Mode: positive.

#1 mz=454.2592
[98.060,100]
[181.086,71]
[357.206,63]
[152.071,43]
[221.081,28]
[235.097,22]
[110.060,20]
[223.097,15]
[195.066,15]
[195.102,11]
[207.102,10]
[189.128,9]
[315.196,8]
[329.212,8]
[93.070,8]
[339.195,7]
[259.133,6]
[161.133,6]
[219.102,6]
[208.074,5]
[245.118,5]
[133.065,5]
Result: Tentative composition C27H36NO5+.
Assigned peaks: 93.070 C7H9+; 98.060 C5H8NO+; 110.060 C6H8NO+; 133.065 C9H9O+; 152.071 C8H10NO2+; 161.133 C12H17+; 181.086 C10H13O3+; 189.128 C13H17O+; 195.066 C10H11O4+; 195.102 C11H15O3+; 207.102 C12H15O3+; 219.102 C13H15O3+; 221.081 C12H13O4+; 235.097 C13H15O4+; 245.118 C15H17O3+; 259.133 C16H19O3+; 339.195 C22H27O3+; 357.206 C22H29O4+

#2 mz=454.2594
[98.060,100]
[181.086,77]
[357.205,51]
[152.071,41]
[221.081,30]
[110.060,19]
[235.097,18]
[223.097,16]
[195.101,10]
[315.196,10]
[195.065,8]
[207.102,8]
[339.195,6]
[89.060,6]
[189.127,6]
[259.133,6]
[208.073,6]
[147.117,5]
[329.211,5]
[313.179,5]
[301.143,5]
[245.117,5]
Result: Tentative composition C27H36NO5+.
Assigned peaks: 98.060 C5H8NO+; 110.060 C6H8NO+; 147.117 C11H15+; 152.071 C8H10NO2+; 181.086 C10H13O3+; 189.127 C13H17O+; 195.065 C10H11O4+; 195.101 C11H15O3+; 207.102 C12H15O3+; 221.081 C12H13O4+; 223.097 C12H15O4+; 235.097 C13H15O4+; 245.117 C15H17O3+; 259.133 C16H19O3+; 301.143 C18H21O4+; 313.179 C20H25O3+; 329.211 C21H29O3+; 339.195 C22H27O3+; 357.205 C22H29O4+

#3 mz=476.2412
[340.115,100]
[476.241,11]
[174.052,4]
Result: Tentative composition C27H35NNaO5+. This ion alone may not settle the call.
Assigned peaks: 174.052 C8H9NNaO2+; 340.115 C17H19NNaO5+; 476.241 C27H35NNaO5+ precursor
